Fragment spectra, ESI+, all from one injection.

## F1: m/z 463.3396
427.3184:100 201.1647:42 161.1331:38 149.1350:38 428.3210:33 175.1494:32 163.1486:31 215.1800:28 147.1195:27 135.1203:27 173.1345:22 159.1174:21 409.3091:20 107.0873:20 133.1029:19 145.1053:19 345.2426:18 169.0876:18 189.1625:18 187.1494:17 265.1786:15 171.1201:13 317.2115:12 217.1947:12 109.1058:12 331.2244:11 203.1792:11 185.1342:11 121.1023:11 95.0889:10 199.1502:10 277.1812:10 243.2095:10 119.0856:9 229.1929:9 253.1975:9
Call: Losses from the precursor: 3 H2O to 409.3091. Best ion formula, uncertain: C28H47O5+. Another ion of the same compound would help confirm this. Retention 353 s.

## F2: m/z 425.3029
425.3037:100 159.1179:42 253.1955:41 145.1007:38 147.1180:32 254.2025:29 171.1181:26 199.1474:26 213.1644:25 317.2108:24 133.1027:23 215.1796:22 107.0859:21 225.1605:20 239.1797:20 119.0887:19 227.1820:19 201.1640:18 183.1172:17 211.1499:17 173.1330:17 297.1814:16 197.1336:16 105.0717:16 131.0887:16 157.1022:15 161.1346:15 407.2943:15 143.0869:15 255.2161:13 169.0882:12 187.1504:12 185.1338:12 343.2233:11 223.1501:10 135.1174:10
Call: Losses from the precursor: H2O to 407.2943. Main product ions: 253.1955 C19H25+, 159.1179 C12H15+. Best ion formula, uncertain: C28H41O3+. Retention 314 s.

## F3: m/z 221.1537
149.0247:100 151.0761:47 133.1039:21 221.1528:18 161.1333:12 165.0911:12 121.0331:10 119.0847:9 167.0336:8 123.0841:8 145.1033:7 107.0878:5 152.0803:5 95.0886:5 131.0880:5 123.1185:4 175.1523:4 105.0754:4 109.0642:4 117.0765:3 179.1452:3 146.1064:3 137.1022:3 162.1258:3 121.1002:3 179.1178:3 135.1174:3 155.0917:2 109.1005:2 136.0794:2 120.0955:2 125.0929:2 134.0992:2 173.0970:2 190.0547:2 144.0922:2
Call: Losses from the precursor: C4H8 to 165.0911, C2H4O2 to 161.1333. Fragment formulas: 161.1333 C12H17+, 151.0761 C9H11O2+. Best ion formula, uncertain: C14H21O2+. Some main peaks are unassigned, so the spectrum may be mixed. Retention 322 s.

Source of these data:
Source given for the study: animalia
Acquired on: maXis
Preparation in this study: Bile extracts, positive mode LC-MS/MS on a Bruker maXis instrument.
Method: positive mode LC-MS/MS, maXis
Material: bile
Data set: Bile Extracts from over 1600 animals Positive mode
Tags: Bile Acids, Animals, Bile Salts
